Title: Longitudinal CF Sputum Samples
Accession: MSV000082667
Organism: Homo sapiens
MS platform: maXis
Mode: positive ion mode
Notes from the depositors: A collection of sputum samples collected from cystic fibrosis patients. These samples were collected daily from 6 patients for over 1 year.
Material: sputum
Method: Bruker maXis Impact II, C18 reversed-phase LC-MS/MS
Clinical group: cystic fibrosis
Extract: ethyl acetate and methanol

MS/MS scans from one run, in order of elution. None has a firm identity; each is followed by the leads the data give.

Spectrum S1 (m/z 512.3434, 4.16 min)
strong (>30%): 127.0875 155.0807 [C7H11N2O2+] 268.1658
medium (5-30%): 86.0966 [C5H12N+] 110.0719 120.0802 [C8H10N+] 129.1039 136.0761 [C8H10NO+] 143.1188 159.0906 [C10H11N2+] 171.1142 183.1482 [C10H19N2O+] 205.0993 215.1376 [C10H19N2O3+] 227.1501 [C10H19N4O2+] 229.1538 [C11H21N2O3+] 240.1679 241.1753 250.1562 284.1955 [C14H26N3O3+] 353.2546 [C18H33N4O3+ loss of C7H13NO3] 381.2440
Identity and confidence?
Likely formula C25H45N5O6 ([M+H]+, ion C25H46N5O6+). (p = 0.70)

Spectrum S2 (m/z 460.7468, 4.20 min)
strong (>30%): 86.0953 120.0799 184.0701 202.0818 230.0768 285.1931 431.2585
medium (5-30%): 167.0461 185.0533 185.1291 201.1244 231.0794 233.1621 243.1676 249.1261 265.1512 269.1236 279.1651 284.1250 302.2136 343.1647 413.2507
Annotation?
By mass alone: 120.0799 C8H10N+.

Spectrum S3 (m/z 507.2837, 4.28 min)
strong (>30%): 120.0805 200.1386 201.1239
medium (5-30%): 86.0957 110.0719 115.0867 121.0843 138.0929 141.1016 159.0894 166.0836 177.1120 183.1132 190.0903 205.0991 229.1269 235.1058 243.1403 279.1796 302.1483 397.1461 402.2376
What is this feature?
By mass alone: 141.1016 C7H13N2O+, 120.0805 C8H10N+, 115.0867 C5H11N2O+, 86.0957 C5H12N+.

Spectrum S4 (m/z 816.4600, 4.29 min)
strong (>30%): 501.2458 614.3280 [C30H44N7O7+] 816.4579 [C39H62N9O10+ precursor]
medium (5-30%): 159.0911 [C10H11N2+] 272.1741 [C16H22N3O+] 297.1545 300.1691 [C17H22N3O2+] 315.1637 [C12H27O9+] 400.2528 410.2388 428.2497 483.2340 517.2955 568.3206 586.3311 587.3356 596.3174 597.3245 615.3306 699.4178 [C35H55N8O7+ loss of C4H7NO3] 727.4130 [C36H55N8O8+ loss of C3H7NO2] 728.4167 [C36H56N8O8+•]
Annotation?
Tentative composition C39H62N9O10+. (p = 0.52)

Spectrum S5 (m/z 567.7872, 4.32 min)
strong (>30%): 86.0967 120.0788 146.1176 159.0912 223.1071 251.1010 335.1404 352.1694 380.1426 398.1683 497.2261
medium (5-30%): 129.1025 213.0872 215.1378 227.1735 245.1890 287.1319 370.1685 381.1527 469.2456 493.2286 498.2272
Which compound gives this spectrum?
By mass alone: 159.0912 C10H11N2+, 146.1176 C7H16NO2+, 129.1025 C6H13N2O+, 86.0967 C5H12N+.

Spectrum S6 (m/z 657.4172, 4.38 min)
strong (>30%): 187.0708 [C7H11N2O4+] 199.1804 [C11H23N2O+] 227.1740 [C12H23N2O2+] 284.1975 300.1545 [C13H22N3O5+] 385.2418 [C17H37O9+] 413.2372 [C19H33N4O6+] 498.3249
medium (5-30%): 86.0955 [C5H12N+] 120.0788 215.1395 229.1180 239.1045 [C14H13N3O+•] 245.1838 246.1816 272.1653 301.1569 395.2212 414.2404 526.3206 [C25H44N5O7+ loss of C6H13NO2] 606.3328 657.4236 [C31H57N6O9+ precursor]
Which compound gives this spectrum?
Likely formula C31H56N6O9 ([M+H]+, ion C31H57N6O9+). (p = 0.88)

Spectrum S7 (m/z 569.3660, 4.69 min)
strong (>30%): 201.1212 229.1185 229.1540 [C11H21N2O3+]
medium (5-30%): 86.0960 [C5H12N+] 120.0817 129.1042 200.1333 228.1691 [C11H22N3O2+] 230.1206 230.1610 [C9H20N5O2+] 242.1492 [C11H20N3O3+] 328.2290 329.2355 338.2068 [C17H28N3O4+] 342.2010 [C16H28N3O5+] 343.1996 355.2329 [C17H31N4O4+] 440.3226 [C22H42N5O4+ loss of C5H7NO3] 456.3158 [C22H42N5O5+ loss of C5H7NO2] 470.2574 555.3789 569.3721
What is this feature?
Tentative composition C27H49N6O7+. This scan alone may not settle the call. (p = 0.65)

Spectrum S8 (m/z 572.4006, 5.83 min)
strong (>30%): 129.1014 [C6H13N2O+]
medium (5-30%): 84.0834 110.0708 [C5H8N3+] 153.1008 171.1115 [C8H15N2O2+] 186.1247 216.1357 217.1346 240.2354 268.2267 [C16H30NO2+] 287.1683 294.2784 [C19H36NO+] 305.1836 465.3414 [C25H45N4O4+ loss of C3H9NO3] 483.3578
weak (<5%): 111.0913 [C6H11N2+] 169.1001 [C13H13+] 177.0881 253.0501 421.7790
What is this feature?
Tentative composition C28H54N5O7+. This scan alone may not settle the call. (p = 0.78)

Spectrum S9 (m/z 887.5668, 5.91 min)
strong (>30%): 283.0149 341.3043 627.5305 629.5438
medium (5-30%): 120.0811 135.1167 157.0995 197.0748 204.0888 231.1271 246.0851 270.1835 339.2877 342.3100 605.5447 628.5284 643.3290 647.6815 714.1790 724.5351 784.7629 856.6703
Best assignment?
By mass alone: 135.1167 C10H15+, 120.0811 C8H10N+.

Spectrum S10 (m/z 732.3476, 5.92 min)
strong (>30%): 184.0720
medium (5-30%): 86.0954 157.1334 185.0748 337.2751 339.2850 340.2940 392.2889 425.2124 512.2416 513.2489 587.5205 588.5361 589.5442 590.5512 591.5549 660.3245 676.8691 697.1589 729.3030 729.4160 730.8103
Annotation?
By mass alone: 157.1334 C8H17N2O+.

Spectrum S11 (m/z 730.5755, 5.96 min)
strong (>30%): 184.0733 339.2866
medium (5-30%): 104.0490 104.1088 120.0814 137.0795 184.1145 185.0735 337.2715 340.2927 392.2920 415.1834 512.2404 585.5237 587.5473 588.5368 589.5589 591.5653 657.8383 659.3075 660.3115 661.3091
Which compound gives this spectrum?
Composition C41H81NO7P+; not identified further. This scan alone may not settle the call.

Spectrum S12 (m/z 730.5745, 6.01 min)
strong (>30%): 184.0723 339.2861
medium (5-30%): 86.1061 97.0648 [C6H9O+] 109.1014 [C8H13+] 120.0806 [C8H10N+] 124.9994 [C2H6O4P+] 136.0752 [C8H10NO+] 139.1135 199.1794 201.1296 332.1593 337.2709 340.2886 589.5624 654.3607
weak (<5%): 111.1176 164.0829 175.1484 [C13H19+] 388.6696 589.5288 [C35H74O4P+ loss of C6H7NO3] 591.5618
What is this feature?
Composition C41H81NO7P+; not identified further. Class: Glycerophospholipids. This scan alone may not settle the call. (p = 0.94)

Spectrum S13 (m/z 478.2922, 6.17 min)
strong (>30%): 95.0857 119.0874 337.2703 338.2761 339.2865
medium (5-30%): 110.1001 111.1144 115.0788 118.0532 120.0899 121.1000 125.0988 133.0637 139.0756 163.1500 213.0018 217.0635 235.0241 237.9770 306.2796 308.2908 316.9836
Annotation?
Composition C23H45NO7P+; not identified further. This scan alone may not settle the call.

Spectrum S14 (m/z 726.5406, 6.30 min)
strong (>30%): 184.0733 337.2749 [C24H35N+•] 339.2883 [C21H39O3+] 361.2750 [C26H35N+•] 364.2589 [C18H39NO4P+]
medium (5-30%): 104.0517 111.1162 [C8H15+] 129.0690 [C10H9+] 129.1023 147.1193 203.1795 [C15H23+] 266.2810 269.2356 362.2779 363.2850 365.2685 [C22H37O4+] 390.2789 [C27H36NO+] 583.5136 585.5150 586.5302 [C35H73NO3P+ loss of C6H4O4] 587.5380 [C39H71O3+ loss of C2H6NO4P] 666.4739
Annotation?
Tentative composition C41H77NO7P+. Class: Glycerophospholipids. (p = 0.78)

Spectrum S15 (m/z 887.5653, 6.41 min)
strong (>30%): 341.3037 [C21H41O3+] 627.5343 [C41H71O4+] 628.5363 629.5482 [C41H73O4+]
medium (5-30%): 173.1271 184.0739 241.1991 267.2670 [C18H35O+] 283.0206 [C8H12O9P+] 342.3099 625.5143 [C34H74O7P+] 626.5282 630.5492 631.5621 [C41H75O4+] 885.6284
weak (<5%): 125.0940 269.2225 337.2767 359.2634 361.2758 363.2852 648.9002
Identity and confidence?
Tentatively the lipid PI 38:4 (C47H83O13P, [M+H]+). (p = 0.52)

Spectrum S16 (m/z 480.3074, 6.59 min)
strong (>30%): 95.0839 339.2883 [C21H39O3+ loss of C2H8NO4P]
medium (5-30%): 97.1028 104.1089 109.1000 [C8H13+] 111.0813 121.1018 [C9H13+] 124.9979 135.1161 [C10H15+] 150.1311 165.1844 184.0731 247.2443 265.2540 308.2964 337.2734 [C21H37O3+ loss of C2H10NO4P] 338.2777 340.2935
weak (<5%): 93.0702 [C7H9+] 149.1298 163.1447 309.3061
Best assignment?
Composition C23H47NO7P+; not identified further. This scan alone may not settle the call. (p = 0.98)

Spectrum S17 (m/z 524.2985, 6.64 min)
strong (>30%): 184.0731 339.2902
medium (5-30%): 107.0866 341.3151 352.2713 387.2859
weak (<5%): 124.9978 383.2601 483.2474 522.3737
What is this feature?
Likely formula C24H46NO9P ([M+H]+, ion C24H47NO9P+). Class: Glycerophospholipids. This scan alone may not settle the call. (p = 0.88)

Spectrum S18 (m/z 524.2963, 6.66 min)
strong (>30%): 184.0718 339.2873 [C21H39O3+ loss of C3H8NO6P] 340.2910
medium (5-30%): 95.0856 [C7H11+] 107.0855 [C8H11+] 135.1180 149.1294 247.2411 [C18H31+] 265.2540 341.2873 352.2899 387.2941
weak (<5%): 86.0947 93.0722 120.9643 121.1017 [C9H13+] 125.0012 125.0945 155.0071 173.0192 186.0724 363.2907
Identity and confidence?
Composition C24H47NO9P+; not identified further. Class: Glycerophospholipids. This scan alone may not settle the call. (p = 0.98)

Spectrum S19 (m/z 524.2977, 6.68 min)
strong (>30%): 339.2891 [C21H39O3+ loss of C3H8NO6P]
medium (5-30%): 109.0997 135.1165 [C10H15+] 184.0720 247.2405 [C18H31+] 265.2532 340.2900 341.2943 363.2891 [C23H39O3+ loss of CH8NO6P]
weak (<5%): 120.9659 149.1319 [C11H17+] 353.2896 483.2534
What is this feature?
Tentatively the lipid LPS 18:1 (C24H46NO9P, [M+H]+). (p = 0.63)

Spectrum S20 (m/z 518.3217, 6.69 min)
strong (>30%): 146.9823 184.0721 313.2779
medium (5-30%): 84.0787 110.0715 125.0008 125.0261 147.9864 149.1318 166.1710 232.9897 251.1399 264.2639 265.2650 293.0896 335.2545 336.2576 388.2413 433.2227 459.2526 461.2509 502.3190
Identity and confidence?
Tentatively the lipid LPC 18:3 (C26H48NO7P, [M+H]+).

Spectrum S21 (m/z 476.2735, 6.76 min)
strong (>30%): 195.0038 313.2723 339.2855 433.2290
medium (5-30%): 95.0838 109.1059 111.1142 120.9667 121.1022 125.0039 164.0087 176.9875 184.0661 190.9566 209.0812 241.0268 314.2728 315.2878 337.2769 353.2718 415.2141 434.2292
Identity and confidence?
Composition C21H44NNaO7P+; not identified further.

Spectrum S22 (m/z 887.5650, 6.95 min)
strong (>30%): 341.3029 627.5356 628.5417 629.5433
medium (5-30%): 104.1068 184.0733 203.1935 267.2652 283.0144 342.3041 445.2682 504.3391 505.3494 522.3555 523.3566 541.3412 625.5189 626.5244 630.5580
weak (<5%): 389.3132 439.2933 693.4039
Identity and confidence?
Tentative composition C47H84O13P+. This scan alone may not settle the call.
